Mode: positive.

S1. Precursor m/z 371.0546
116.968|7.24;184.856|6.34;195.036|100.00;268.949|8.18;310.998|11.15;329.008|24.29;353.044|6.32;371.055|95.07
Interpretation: Ion formula probably C22H11O6+. May be an in-source fragment. Retention 1.5 min.

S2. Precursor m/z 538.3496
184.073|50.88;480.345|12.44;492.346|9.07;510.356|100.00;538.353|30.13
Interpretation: A weak lead: PC 18:0, C26H52NO8P, [M+H]+. A better scan would help confirm this. Estimated probability 0.64. Retention 1.9 min.

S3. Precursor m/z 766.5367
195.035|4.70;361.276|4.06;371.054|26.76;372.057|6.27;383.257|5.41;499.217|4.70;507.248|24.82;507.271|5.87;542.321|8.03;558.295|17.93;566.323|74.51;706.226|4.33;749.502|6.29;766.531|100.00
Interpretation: Ion formula probably C39H76NO13+. A better scan would help confirm this. Retention 1.3 min.

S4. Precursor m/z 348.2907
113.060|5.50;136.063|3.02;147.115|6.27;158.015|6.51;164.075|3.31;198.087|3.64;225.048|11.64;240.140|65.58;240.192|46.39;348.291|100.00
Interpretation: Ion formula probably C22H38NO2+. Some main peaks are unassigned, so the spectrum may be mixed. Retention 2.0 min.

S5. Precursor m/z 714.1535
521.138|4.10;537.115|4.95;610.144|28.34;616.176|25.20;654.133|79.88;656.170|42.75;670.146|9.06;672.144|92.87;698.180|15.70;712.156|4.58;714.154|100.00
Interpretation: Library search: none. Formula: undetermined. Mass differences fit C2H2O to 672.144, C2H4O2 to 654.133, H3PO4 to 616.176. Retention 0.8 min.

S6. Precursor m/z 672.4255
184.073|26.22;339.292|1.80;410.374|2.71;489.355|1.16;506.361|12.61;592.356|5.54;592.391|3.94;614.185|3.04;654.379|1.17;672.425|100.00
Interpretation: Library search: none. Formula candidates: C42H58NO6+ 0.14. Retention 2.1 min.

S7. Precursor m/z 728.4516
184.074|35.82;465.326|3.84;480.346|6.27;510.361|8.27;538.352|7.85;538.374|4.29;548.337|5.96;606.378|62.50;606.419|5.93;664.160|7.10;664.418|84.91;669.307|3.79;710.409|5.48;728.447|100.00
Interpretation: Assigned ions: 664.418 C33H63NO10P+, 538.352 C26H53NO8P+, 480.346 C24H51NO6P+. A weak lead: PS 32:4, C38H66NO10P, [M+H]+. Estimated probability 0.66. Retention 1.9 min.

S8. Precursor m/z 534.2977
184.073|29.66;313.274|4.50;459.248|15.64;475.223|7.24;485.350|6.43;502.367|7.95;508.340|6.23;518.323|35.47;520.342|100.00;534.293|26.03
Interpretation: Fragments: 475.223 C21H41KO7P+, 313.274 C19H37O3+. Ion formula probably C24H50KNO7P+. Some main peaks are unassigned, so the spectrum may be mixed. Retention 1.5 min.

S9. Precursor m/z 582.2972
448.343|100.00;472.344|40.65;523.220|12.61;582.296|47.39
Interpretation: A weak lead: LPC 20:4, C28H50NO7P, [M+K]+. This ion alone may not settle the call. Estimated probability 0.53. Retention 1.2 min.

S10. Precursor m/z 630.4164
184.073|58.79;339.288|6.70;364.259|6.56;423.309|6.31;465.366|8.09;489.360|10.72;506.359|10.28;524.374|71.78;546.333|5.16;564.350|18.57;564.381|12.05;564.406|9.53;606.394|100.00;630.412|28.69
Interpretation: Ion formula probably C33H61NO8P+. A better scan would help confirm this. Estimated probability 0.68. Retention 2.2 min.

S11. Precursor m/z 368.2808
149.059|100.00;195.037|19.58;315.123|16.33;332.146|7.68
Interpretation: Ion formula probably C21H38NO4+. A better scan would help confirm this. Estimated probability 0.75. Retention 0.7 min.

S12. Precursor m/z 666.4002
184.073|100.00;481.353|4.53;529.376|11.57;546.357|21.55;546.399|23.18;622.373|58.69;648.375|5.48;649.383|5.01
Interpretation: Fragments: 622.373 C30H57NO10P+, 546.399 C29H56NO8+, 546.357 C28H53NO7P+. A weak lead: PC 24:2;O3, C32H60NO11P, [M+H]+. Estimated probability 0.70. Retention 1.5 min.

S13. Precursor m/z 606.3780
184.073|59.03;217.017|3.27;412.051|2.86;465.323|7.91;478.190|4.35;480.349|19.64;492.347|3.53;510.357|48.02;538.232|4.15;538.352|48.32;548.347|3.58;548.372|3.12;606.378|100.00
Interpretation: Ion formula probably C30H57NO9P+. This ion alone may not settle the call. Estimated probability 0.56. Retention 1.9 min.

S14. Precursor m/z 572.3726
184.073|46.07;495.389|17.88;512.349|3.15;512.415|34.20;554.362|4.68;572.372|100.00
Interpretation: Fragments: 554.362 C30H53NO6P+, 512.349 C28H51NO5P+. Probably LPC 22:4, C30H54NO7P, as [M+H]+. Retention 1.7 min.

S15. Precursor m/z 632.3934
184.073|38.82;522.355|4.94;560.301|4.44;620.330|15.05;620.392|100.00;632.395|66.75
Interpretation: Main product ions: 560.301 C27H47NO9P+, 522.355 C26H53NO7P+. A weak lead: PS 26:1, C32H60NO10P, [M+H-H2O]+. Estimated probability 0.56. Retention 1.8 min.

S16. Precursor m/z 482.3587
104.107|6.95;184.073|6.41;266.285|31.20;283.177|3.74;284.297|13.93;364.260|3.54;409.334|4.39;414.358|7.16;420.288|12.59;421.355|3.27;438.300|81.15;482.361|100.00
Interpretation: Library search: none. Formula candidates: C24H53NO6P+ 0.15. By mass alone: 104.107 C5H14NO+. Retention 2.0 min.

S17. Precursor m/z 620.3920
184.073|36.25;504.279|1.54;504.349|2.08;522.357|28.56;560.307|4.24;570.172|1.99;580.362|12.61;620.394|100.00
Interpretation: Main product ions: 580.362 C28H55NO9P+, 522.357 C26H53NO7P+, 504.349 C26H51NO6P+. Ion formula probably C31H59NO9P+. Retention 1.8 min.

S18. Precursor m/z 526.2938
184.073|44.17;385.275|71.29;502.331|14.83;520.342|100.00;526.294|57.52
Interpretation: Ion formula probably C27H45NO7P+. Likely class: Glycerophospholipids. Estimated probability 0.70. Retention 1.3 min.

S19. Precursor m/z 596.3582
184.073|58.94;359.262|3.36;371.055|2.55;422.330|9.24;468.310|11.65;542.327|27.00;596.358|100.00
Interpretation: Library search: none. Formula candidates: C35H50NO7+ 0.46. Mass differences fit 3 H2O to 542.327. Retention 1.0 min.

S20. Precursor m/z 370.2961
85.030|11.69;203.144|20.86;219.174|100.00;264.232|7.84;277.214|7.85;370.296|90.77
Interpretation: Ion formula probably C21H40NO4+. The call may need more than this one scan. Retention 0.8 min.

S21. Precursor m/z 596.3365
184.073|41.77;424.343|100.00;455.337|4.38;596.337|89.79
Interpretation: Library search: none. Formula candidates: C31H51NO8P+ 0.30. Retention 1.3 min.

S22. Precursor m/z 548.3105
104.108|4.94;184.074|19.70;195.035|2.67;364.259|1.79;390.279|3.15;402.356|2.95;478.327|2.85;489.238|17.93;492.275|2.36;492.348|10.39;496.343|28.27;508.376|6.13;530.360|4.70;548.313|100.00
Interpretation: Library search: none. Formula: undetermined. Mass differences fit C3H9N to 489.238. By mass alone: 104.108 C5H14NO+. Commonly read as 104.108 (choline), though other structures fit. Retention 2.0 min.

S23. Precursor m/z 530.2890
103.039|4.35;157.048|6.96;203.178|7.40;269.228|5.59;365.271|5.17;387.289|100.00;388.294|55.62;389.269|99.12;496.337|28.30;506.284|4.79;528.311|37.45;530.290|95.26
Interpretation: The ion is C26H45NO8P+. Likely class: Glycerophospholipids. A better scan would help confirm this. Estimated probability 0.92. Retention 1.4 min.

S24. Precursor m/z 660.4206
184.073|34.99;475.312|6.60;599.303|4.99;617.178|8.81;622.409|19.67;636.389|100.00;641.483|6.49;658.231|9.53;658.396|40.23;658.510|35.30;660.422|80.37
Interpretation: Ion formula probably C34H63NO9P+. A better scan would help confirm this. Some main peaks are unassigned, so the spectrum may be mixed. Retention 1.9 min.

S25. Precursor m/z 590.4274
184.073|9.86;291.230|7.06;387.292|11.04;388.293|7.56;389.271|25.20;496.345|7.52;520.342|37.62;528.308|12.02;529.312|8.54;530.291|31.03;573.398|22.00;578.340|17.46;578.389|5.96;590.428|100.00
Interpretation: Ion formula probably C31H60NO9+. A better scan would help confirm this. Retention 1.4 min.

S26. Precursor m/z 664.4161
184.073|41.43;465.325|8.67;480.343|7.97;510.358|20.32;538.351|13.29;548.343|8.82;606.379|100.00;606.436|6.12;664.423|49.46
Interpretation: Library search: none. Formula candidates: C33H63NO10P+ 0.12. Retention 1.9 min.

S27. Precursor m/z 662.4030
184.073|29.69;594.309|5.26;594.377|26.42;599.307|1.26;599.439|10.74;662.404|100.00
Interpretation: A weak lead: PS 27:2, C33H60NO10P, [M+H]+. Estimated probability 0.50. Retention 1.7 min.

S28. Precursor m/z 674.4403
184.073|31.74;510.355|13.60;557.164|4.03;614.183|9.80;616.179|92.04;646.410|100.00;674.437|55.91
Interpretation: Main product ions: 646.410 C33H61NO9P+, 510.355 C25H53NO7P+. A weak lead: PS 29:1, C35H66NO10P, [M+H-H2O]+. Estimated probability 0.60. Retention 2.0 min.

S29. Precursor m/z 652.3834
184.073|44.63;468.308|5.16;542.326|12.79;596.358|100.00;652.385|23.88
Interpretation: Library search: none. Formula candidates: C31H59NO11P+ 0.50. Top candidate: [M+H]+ of C31H58NO11P. Assuming C31H59NO11P+: main product ions: 596.358 C28H55NO10P+, 542.326 C28H49NO7P+, 468.308 C22H47NO7P+. Retention 1.0 min.

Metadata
Organism: Rattus norvegicus
Preparation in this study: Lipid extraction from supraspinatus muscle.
Sample metadata: setting: right shoulder; health: rotator cuff tear; time: 30 days after surgery; material: supraspinatus muscle
Data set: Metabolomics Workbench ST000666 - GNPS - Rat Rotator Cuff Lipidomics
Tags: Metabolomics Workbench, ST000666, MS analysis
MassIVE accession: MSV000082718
